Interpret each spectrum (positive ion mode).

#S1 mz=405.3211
# >20%
79.054 [C6H7+], 91.054 [C7H7+], 93.069 [C7H9+], 95.085 [C7H11+], 105.069 [C8H9+], 107.085 [C8H11+], 133.100 [C10H13+], 145.101 [C11H13+], 309.256, 337.252, 355.262, 369.279
# <20%
67.054 [C5H7+], 81.069 [C6H9+], 109.100 [C8H13+], 119.085 [C9H11+], 121.101 [C9H13+], 123.116 [C9H15+], 131.085 [C10H11+], 135.117 [C10H15+], 147.116 [C11H15+], 149.132 [C11H17+], 157.100 [C12H13+], 159.116 [C12H15+], 161.131 [C12H17+], 215.178 [C16H23+], 245.154, 373.271
ID: Tentative composition C22H45O6+. Another ion of the same compound would help confirm this. (p = 0.71). RT 570 s.

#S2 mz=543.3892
# >20%
69.069 [C5H9+], 81.069 [C6H9+], 83.085 [C6H11+], 95.085 [C7H11+], 97.101 [C7H13+], 107.085 [C8H11+], 109.101 [C8H13+], 121.101 [C9H13+], 123.116 [C9H15+], 125.096 [C8H13O+], 133.101 [C10H13+], 147.116 [C11H15+], 149.132 [C11H17+], 161.132 [C12H17+], 163.148 [C12H19+], 171.101 [C9H15O3+], 175.148 [C13H19+], 189.112 [C9H17O4+], 227.127 [C12H19O4+], 245.138 [C12H21O5+], 245.226 [C18H29+], 263.236 [C18H31O+]
# <20%
111.116 [C8H15+], 135.116 [C10H15+], 137.132 [C10H17+], 246.229, 264.240, 337.272 [C21H37O3+]
ID: Tentative composition C30H55O8+. RT 567 s.

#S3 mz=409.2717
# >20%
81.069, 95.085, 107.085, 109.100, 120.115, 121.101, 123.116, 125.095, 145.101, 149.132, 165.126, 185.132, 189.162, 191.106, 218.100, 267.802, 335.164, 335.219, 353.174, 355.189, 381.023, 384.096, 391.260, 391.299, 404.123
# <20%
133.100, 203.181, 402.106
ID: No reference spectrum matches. No formula scored well. Losses from the precursor: H2O to 391.260. Small ions: 165.126 C11H17O+, 149.132 C11H17+, 133.100 C10H13+, 125.095 C8H13O+, 123.116 C9H15+, 121.101 C9H13+, 109.100 C8H13+, 95.085 C7H11+, 81.069 C6H9+. RT 578 s.

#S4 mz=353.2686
# >20%
81.069 [C6H9+], 95.085 [C7H11+], 107.085 [C8H11+], 109.101 [C8H13+], 121.101 [C9H13+], 123.116 [C9H15+], 127.111 [C8H15O+], 135.116 [C10H15+], 149.132 [C11H17+], 153.127 [C10H17O+], 169.122 [C10H17O2+], 233.226 [C17H29+], 243.210 [C18H27+], 251.236 [C17H31O+], 261.221 [C18H29O+ (C3H8O3 lost)], 279.231 [C18H31O2+ (C3H6O2 lost)], 353.269 [C21H37O4+ precursor]
# <20%
67.054 [C5H7+], 69.070 [C5H9+], 83.085 [C6H11+], 93.069 [C7H9+], 97.101 [C7H13+], 137.132 [C10H17+], 139.111 [C9H15O+], 151.148 [C11H19+], 161.132 [C12H17+], 163.148 [C12H19+], 173.131 [C13H17+]
ID: Tentatively the lipid MG 18:2;O (C21H38O5, [M+H-H2O]+). (p = 0.54). RT 566 s.

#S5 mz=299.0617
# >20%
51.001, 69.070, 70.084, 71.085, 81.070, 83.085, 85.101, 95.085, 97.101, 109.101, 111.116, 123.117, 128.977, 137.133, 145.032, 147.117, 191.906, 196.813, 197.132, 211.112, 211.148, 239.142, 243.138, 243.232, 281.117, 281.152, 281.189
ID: Tentative composition C9H15O11+. May be an in-source fragment. RT 615 s.

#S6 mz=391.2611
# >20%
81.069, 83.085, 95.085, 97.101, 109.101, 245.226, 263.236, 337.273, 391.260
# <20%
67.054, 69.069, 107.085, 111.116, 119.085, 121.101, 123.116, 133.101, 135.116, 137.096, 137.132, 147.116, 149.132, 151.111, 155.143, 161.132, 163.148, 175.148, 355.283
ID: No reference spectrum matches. Candidate ion formulas, none certain: C20H40O5P+ (90% of fragment height). Losses from the precursor: HCl to 355.283. Small ions: 163.148 C12H19+, 161.132 C12H17+, 155.143 C10H19O+, 151.111 C10H15O+, 149.132 C11H17+, 147.116 C11H15+, 137.132 C10H17+, 137.096 C9H13O+, 135.116 C10H15+, 133.101 C10H13+, 123.116 C9H15+, 121.101 C9H13+, 119.085 C9H11+, 111.116 C8H15+, 109.101 C8H13+, 107.085 C8H11+, 97.101 C7H13+, 95.085 C7H11+, 83.085 C6H11+, 81.069 C6H9+, 69.069 C5H9+, 67.054 C5H7+. RT 578 s.

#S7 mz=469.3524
# >20%
69.070 [C5H9+], 81.070 [C6H9+], 83.085 [C6H11+], 95.085 [C7H11+], 97.101 [C7H13+], 107.085 [C8H11+], 109.101 [C8H13+], 111.116 [C8H15+], 121.101 [C9H13+], 123.116 [C9H15+], 125.096 [C8H13O+], 133.101 [C10H13+], 147.117 [C11H15+], 151.111 [C10H15O+], 161.132 [C12H17+], 171.101 [C9H15O3+], 189.112 [C9H17O4+], 245.225 [C18H29+], 263.237 [C18H31O+]
# <20%
93.070 [C7H9+], 111.080 [C7H11O+], 119.085 [C9H11+], 135.117 [C10H15+], 137.095 [C9H13O+], 149.132 [C11H17+], 163.148 [C12H19+], 174.067 [C11H10O2+•], 175.148 [C13H19+]
ID: Tentative composition C27H49O6+. The call may need more than this one scan. (p = 0.65). RT 579 s.

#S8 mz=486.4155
# >20%
230.174 [C12H24NO3+], 282.278 [C18H36NO+], 300.288 [C18H38NO2+], 486.420
# <20%
60.044 [C2H6NO+], 198.148 [C11H20NO2+], 450.394 [C28H52NO3+ (2 H2O lost)], 468.404 [C28H54NO4+ (H2O lost)]
ID: Tentatively the lipid Cer 28:1;O4 (C28H55NO5, [M+H]+). (p = 0.52). RT 571 s.

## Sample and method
Source given for the study: environmental samples
Mass spectrometer: LTQ Orbitrap Elite
This injection: extract: PPL solid-phase extraction; method: LC-MS/MS positive mode, LTQ Orbitrap Elite; site: Imperial Beach; material: seawater or river water; latitude and longitude as deposited: 32.58 N, 117.13 W; setting: surf zone
Dataset: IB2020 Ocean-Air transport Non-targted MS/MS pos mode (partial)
